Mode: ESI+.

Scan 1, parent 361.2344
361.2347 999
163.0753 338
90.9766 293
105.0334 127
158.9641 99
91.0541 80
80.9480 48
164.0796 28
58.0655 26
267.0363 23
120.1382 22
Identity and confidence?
Ion formula probably C20H34NaO4+. A better scan would help confirm this. (p = 0.72). RT 315 s.

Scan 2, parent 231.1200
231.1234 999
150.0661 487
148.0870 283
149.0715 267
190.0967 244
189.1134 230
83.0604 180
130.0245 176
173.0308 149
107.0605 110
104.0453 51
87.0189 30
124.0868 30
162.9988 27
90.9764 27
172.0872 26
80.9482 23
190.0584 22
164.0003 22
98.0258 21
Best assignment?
Low-mass fragments fit 148.0870 C8H10N3+, 124.0868 C6H10N3+, 107.0605 C6H7N2+, 83.0604 C4H7N2+. RT 316 s.

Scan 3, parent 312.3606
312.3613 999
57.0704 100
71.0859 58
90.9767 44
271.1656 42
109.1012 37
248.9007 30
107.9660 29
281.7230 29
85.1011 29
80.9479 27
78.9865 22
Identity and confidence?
Low-mass fragments fit 109.1012 C8H13+, 85.1011 C6H13+, 71.0859 C5H11+, 57.0704 C4H9+. RT 317 s.

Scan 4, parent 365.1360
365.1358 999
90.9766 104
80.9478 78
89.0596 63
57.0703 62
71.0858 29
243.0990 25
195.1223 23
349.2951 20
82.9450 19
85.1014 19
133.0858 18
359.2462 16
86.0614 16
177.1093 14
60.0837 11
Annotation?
The ion is C20H22NaO5+. Another ion of the same compound would help confirm this. RT 317 s.

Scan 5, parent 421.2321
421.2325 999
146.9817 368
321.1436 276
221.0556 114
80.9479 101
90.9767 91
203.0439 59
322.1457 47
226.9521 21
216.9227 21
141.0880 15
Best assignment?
Likely Tri(butoxyethyl)phosphate, CCCCOCCOP(=O)(OCCOCCCC)OCCOCCCC (C18H39O7P, [M+Na]+). Class: Organic phosphoric acids and derivatives. (p = 0.86). RT 318 s.
Possible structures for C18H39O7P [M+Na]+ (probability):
86% Tri(butoxyethyl)phosphate, CCCCOCCOP(=O)(OCCOCCCC)OCCOCCCC
14% other

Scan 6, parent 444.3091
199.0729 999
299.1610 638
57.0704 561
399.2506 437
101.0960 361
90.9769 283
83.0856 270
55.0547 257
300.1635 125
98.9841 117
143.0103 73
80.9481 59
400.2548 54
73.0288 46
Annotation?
C20H47NO7P+; most likely C20H43O7P as [M+NH4]+. No structure assigned. (p = 0.87). RT 318 s.

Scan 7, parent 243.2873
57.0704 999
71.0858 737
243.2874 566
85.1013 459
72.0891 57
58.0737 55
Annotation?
The ion is C16H36N+. What was isolated is the M+1 isotope of that ion. (p = 0.91). RT 318 s.

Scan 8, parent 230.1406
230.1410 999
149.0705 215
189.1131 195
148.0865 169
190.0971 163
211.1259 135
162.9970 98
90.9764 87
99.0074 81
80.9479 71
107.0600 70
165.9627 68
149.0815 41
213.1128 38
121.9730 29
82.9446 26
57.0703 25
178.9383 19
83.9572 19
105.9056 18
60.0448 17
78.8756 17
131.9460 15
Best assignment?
Ion formula probably C12H16N5+. RT 319 s.

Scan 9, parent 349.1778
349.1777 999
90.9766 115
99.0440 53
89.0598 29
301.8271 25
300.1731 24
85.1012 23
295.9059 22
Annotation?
Low-mass fragments fit 99.0440 C5H7O2+, 89.0598 C4H9O2+, 85.1012 C6H13+. RT 319 s.

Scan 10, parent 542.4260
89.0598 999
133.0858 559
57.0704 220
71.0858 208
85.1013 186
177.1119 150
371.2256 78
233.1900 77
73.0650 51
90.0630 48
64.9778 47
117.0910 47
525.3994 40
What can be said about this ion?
Peaks explained: 133.0858 C6H13O3+, 89.0598 C4H9O2+, 57.0704 C4H9+. Tentatively CCCCCCCCCCCOCCOCCOCCOCCOCCOCCOCCOCCO or a related isomer (C27H56O9, [M+NH4]+). Class: Organooxygen compounds. (p = 0.60). RT 320 s.
Possible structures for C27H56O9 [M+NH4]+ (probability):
60% CCCCCCCCCCCOCCOCCOCCOCCOCCOCCOCCOCCO
40% other

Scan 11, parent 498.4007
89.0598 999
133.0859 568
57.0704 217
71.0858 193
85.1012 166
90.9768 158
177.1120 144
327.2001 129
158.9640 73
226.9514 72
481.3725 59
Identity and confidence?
Main product ions: 133.0859 C6H13O3+, 89.0598 C4H9O2+, 71.0858 C5H11+, 57.0704 C4H9+. Tentatively CCCCCCCCCCCOCCOCCOCCOCCOCCOCCOCCO or a related isomer (C25H52O8, [M+NH4]+). (p = 0.69). RT 320 s.
Possible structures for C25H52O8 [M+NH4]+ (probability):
69% CCCCCCCCCCCOCCOCCOCCOCCOCCOCCOCCO
31% other

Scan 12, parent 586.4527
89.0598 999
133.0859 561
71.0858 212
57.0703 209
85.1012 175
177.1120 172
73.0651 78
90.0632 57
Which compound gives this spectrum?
Fragment formulas: 133.0859 C6H13O3+, 89.0598 C4H9O2+. Tentatively CCCCCCCCCCCOCCOCCOCCOCCOCCOCCOCCOCCOCCO or a related isomer (C29H60O10, [M+NH4]+). (p = 0.61). RT 320 s.
Possible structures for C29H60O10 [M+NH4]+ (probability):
61% CCCCCCCCCCCOCCOCCOCCOCCOCCOCCOCCOCCOCCO
39% other

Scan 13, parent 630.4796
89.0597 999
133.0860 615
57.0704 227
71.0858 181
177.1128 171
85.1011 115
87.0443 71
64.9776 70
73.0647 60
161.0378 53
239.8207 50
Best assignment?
Tentatively CCCCCCCCCCCOCCOCCOCCOCCOCCOCCOCCOCCOCCOCCO or a related isomer (C31H64O11, [M+NH4]+). Class: Organooxygen compounds. (p = 0.60). RT 320 s.
Possible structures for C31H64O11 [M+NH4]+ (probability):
60% CCCCCCCCCCCOCCOCCOCCOCCOCCOCCOCCOCCOCCOCCO
40% other

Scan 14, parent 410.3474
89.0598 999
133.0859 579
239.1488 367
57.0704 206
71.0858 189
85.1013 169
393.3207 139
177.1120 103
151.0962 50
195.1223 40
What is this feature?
Tentatively 2-[2-[2-[2-(2-undecoxyethoxy)ethoxy]ethoxy]ethoxy]ethanol, CCCCCCCCCCCOCCOCCOCCOCCOCCO or a related isomer (C21H44O6, [M+NH4]+). Class: Organooxygen compounds. (p = 0.65). RT 321 s.
Possible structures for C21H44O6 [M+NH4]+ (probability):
65% 2-[2-[2-[2-(2-undecoxyethoxy)ethoxy]ethoxy]ethoxy]ethanol, CCCCCCCCCCCOCCOCCOCCOCCOCCO
5% CC(C)CCCCCCCCOCCOCCOCCOCCOCCO
30% other

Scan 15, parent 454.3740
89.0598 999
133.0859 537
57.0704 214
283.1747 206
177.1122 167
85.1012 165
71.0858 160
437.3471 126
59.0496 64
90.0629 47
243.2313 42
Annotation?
Tentatively CCCCCCCCCCCOCCOCCOCCOCCOCCOCCO or a related isomer (C23H48O7, [M+NH4]+). Class: Organooxygen compounds. (p = 0.67). RT 321 s.
Possible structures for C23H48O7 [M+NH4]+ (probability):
67% CCCCCCCCCCCOCCOCCOCCOCCOCCOCCO
33% other

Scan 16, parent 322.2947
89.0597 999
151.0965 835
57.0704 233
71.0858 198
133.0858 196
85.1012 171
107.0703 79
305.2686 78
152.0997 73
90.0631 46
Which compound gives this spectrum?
Peaks explained: 305.2686 C17H37O4+, 151.0965 C6H15O4+, 107.0703 C4H11O3+, 85.1012 C6H13+, 71.0858 C5H11+, 57.0704 C4H9+. [M+NH4]+ of C17H36O4; probably 2-[2-(2-undecoxyethoxy)ethoxy]ethanol, CCCCCCCCCCCOCCOCCOCCO or a near isomer. (p = 0.72). RT 322 s.
Possible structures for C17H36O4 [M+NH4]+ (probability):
72% 2-[2-(2-undecoxyethoxy)ethoxy]ethanol, CCCCCCCCCCCOCCOCCOCCO
28% other

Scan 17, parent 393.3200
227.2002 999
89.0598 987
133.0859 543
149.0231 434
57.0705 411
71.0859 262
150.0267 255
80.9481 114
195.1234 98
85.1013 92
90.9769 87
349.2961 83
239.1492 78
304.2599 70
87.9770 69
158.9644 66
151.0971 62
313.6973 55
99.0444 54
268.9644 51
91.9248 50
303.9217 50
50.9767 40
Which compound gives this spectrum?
Fragments: 349.2961 C19H41O5+, 239.1492 C10H23O6+, 195.1234 C8H19O5+, 85.1013 C6H13+, 71.0859 C5H11+, 57.0705 C4H9+. C21H45O6+; most likely C21H44O6 as [M+H]+. No structure assigned. (p = 0.86). RT 322 s.
Possible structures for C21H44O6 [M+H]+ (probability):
44% 2-[2-[2-[2-(2-undecoxyethoxy)ethoxy]ethoxy]ethoxy]ethanol, CCCCCCCCCCCOCCOCCOCCOCCOCCO
6% CCCCCCCC(C)CCOCCOCCOCCOCCOCCO
6% CCCCCCC(C)CCCOCCOCCOCCOCCOCCO
3% CCCCCC(C)CCCCOCCOCCOCCOCCOCCO
3% CCCCC(C)CCCCCOCCOCCOCCOCCOCCO
38% other

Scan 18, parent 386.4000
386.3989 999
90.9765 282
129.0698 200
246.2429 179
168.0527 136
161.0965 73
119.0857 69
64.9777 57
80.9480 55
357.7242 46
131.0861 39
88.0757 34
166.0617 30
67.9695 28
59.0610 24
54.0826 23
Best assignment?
Ion formula probably C24H52NO2+. A better scan would help confirm this. RT 323 s.

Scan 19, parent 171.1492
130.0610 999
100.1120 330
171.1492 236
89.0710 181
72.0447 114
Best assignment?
Main product ions: 100.1120 C6H14N+, 89.0710 C3H9N2O+, 72.0447 C3H6NO+. C9H19N2O+; most likely C9H18N2O as [M+H]+. No structure assigned. Some main peaks are unassigned, so the spectrum may be mixed. RT 323 s.

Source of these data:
Mass spectrometer: Q Exactive
Study design: Fecal metabolomics of mice subjected to sleep disruption compared with undisturbed controls. Mice on regular chow or high-fat diet were sampled before sleep disruption and 2 and 4 days after it began.
Run type: blank
Data set: ONR MouseStudy
